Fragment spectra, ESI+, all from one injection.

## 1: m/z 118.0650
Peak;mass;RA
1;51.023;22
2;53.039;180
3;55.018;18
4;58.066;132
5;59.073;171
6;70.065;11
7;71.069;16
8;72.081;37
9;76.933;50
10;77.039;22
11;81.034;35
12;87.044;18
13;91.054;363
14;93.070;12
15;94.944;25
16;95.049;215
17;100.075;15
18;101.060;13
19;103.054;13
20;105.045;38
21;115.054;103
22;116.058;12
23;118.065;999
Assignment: Composition C8H8N+; not identified further. It comes off at 5.4 min.

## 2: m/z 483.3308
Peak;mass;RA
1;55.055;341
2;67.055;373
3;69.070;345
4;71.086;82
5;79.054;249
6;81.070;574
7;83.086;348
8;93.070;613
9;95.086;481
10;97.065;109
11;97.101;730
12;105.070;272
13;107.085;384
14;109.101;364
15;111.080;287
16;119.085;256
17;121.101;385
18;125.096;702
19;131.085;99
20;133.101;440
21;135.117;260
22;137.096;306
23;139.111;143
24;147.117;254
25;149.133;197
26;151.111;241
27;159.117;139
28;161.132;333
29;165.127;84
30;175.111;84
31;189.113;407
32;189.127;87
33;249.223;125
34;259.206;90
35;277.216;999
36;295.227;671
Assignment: Best ion formula, uncertain: C27H47O7+. Another ion of the same compound would help confirm this. Estimated probability 0.70. It comes off at 5.4 min.
Peak assignments: 295.227 C18H31O3+; 277.216 C18H29O2+; 259.206 C18H27O+; 189.127 C13H17O+; 175.111 C12H15O+; 165.127 C11H17O+; 161.132 C12H17+; 159.117 C12H15+; 151.111 C10H15O+; 147.117 C11H15+; 139.111 C9H15O+; 137.096 C9H13O+; 135.117 C10H15+; 133.101 C10H13+; 131.085 C10H11+; 125.096 C8H13O+; 121.101 C9H13+; 119.085 C9H11+; 111.080 C7H11O+; 109.101 C8H13+; 107.085 C8H11+; 105.070 C8H9+; 97.101 C7H13+; 97.065 C6H9O+; 95.086 C7H11+; 93.070 C7H9+; 83.086 C6H11+; 81.070 C6H9+; 79.054 C6H7+; 71.086 C5H11+; 69.070 C5H9+; 67.055 C5H7+; 55.055 C4H7+

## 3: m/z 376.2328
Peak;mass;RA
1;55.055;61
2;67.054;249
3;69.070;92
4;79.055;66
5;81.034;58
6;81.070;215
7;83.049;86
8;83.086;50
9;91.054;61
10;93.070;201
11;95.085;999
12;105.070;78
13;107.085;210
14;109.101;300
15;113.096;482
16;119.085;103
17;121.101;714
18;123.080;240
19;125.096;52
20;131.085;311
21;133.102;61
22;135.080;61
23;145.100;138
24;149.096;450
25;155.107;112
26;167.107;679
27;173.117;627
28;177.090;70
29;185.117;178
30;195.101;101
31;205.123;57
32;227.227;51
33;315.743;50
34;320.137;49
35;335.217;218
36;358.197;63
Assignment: Best ion formula, uncertain: C18H34NO7+. Estimated probability 0.82. It comes off at 5.4 min.
Peak assignments: 205.123 C13H17O2+; 195.101 C11H15O3+; 185.117 C10H17O3+; 177.090 C11H13O2+; 173.117 C9H17O3+; 167.107 C10H15O2+; 155.107 C9H15O2+; 149.096 C10H13O+; 135.080 C9H11O+; 133.102 C10H13+; 131.085 C10H11+; 125.096 C8H13O+; 123.080 C8H11O+; 121.101 C9H13+; 119.085 C9H11+; 113.096 C7H13O+; 109.101 C8H13+; 107.085 C8H11+; 105.070 C8H9+; 95.085 C7H11+; 93.070 C7H9+; 91.054 C7H7+; 83.086 C6H11+; 83.049 C5H7O+; 81.070 C6H9+; 81.034 C5H5O+; 79.055 C6H7+; 69.070 C5H9+; 67.054 C5H7+; 55.055 C4H7+

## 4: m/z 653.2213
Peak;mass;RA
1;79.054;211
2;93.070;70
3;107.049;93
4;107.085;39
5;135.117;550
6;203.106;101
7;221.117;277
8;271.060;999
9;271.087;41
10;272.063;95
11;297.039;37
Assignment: Candidate ion formulas, none certain: C34H37O13+, score 0.69. If right, neutral C34H36O13, [M+H]+. If C34H37O13+: peaks explained: 271.060 C15H11O5+, 221.117 C13H17O3+, 203.106 C13H15O2+, 135.117 C10H15+, 107.049 C7H7O+, 93.070 C7H9+, 79.054 C6H7+. It comes off at 5.4 min.

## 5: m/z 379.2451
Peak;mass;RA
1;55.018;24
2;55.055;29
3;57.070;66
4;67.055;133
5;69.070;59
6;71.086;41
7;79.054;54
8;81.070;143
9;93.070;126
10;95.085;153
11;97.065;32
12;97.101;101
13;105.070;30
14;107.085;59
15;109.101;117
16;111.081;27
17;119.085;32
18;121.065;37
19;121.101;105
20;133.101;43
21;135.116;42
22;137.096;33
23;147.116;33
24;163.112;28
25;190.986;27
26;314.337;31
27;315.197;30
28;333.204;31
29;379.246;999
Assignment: Best ion formula, uncertain: C20H36NaO5+. It comes off at 5.5 min.
Peak assignments: 379.246 C20H36NaO5+ (precursor); 333.204 C18H30NaO4+ loss of C2H6O; 163.112 C11H15O+; 147.116 C11H15+; 137.096 C9H13O+; 135.116 C10H15+; 133.101 C10H13+; 121.101 C9H13+; 121.065 C8H9O+; 119.085 C9H11+; 111.081 C7H11O+; 109.101 C8H13+; 107.085 C8H11+; 105.070 C8H9+; 97.101 C7H13+; 97.065 C6H9O+; 95.085 C7H11+; 93.070 C7H9+; 81.070 C6H9+; 79.054 C6H7+; 71.086 C5H11+; 69.070 C5H9+; 67.055 C5H7+; 57.070 C4H9+; 55.055 C4H7+; 55.018 C3H3O+

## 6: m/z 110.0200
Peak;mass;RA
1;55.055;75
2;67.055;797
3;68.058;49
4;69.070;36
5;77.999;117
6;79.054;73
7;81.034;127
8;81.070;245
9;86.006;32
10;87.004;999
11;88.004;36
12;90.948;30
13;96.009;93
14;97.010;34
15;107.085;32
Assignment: Not annotated. It comes off at 5.4 min.

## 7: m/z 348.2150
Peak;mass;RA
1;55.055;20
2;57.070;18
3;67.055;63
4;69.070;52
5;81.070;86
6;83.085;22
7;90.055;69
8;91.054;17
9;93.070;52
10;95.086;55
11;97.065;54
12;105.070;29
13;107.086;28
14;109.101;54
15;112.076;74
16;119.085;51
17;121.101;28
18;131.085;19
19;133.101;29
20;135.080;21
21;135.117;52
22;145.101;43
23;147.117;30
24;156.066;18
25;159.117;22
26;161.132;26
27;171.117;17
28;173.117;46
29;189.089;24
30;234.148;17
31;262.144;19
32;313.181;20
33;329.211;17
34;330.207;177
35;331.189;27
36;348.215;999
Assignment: Best ion formula, uncertain: C20H30NO4+. Estimated probability 0.82. It comes off at 5.5 min.
Peak assignments: 348.215 C20H30NO4+ (precursor); 330.207 C20H28NO3+ loss of H2O; 313.181 C20H25O3+ loss of H2O + NH3; 262.144 C15H20NO3+ loss of C5H10O; 234.148 C14H20NO2+; 173.117 C9H17O3+; 171.117 C13H15+; 161.132 C12H17+; 159.117 C12H15+; 156.066 C7H10NO3+; 147.117 C11H15+; 145.101 C11H13+; 135.117 C10H15+; 135.080 C9H11O+; 133.101 C10H13+; 131.085 C10H11+; 121.101 C9H13+; 119.085 C9H11+; 112.076 C6H10NO+; 109.101 C8H13+; 107.086 C8H11+; 105.070 C8H9+; 97.065 C6H9O+; 95.086 C7H11+; 93.070 C7H9+; 91.054 C7H7+; 90.055 C3H8NO2+; 83.085 C6H11+; 81.070 C6H9+; 69.070 C5H9+; 67.055 C5H7+; 57.070 C4H9+; 55.055 C4H7+

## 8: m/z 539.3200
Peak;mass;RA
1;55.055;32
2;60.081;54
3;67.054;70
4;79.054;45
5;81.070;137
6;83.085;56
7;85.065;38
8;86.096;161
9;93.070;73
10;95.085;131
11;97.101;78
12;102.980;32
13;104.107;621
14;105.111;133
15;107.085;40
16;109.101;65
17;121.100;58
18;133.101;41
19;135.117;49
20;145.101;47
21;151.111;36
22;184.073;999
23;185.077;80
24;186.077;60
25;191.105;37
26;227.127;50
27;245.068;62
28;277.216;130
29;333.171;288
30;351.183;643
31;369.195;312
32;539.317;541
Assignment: Small ions: 121.100 C9H13+, 109.101 C8H13+, 104.107 C5H14NO+, 97.101 C7H13+, 95.085 C7H11+, 93.070 C7H9+, 86.096 C5H12N+, 83.085 C6H11+, 81.070 C6H9+, 67.054 C5H7+, 60.081 C3H10N+. Possible markers: 104.107 (choline). It comes off at 5.4 min.

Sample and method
Source given for the study: C57BL/6N
MS platform: Q Exactive
Preparation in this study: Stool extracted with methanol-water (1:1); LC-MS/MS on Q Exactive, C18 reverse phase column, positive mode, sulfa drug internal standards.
Run details: extract: methanol-water (1:1); method: C18 reverse phase, positive mode, Q Exactive; latitude and longitude as deposited: 42.06 N, 87.67 W; time: surgery; material: control food
Study: ONR Primary - Stool
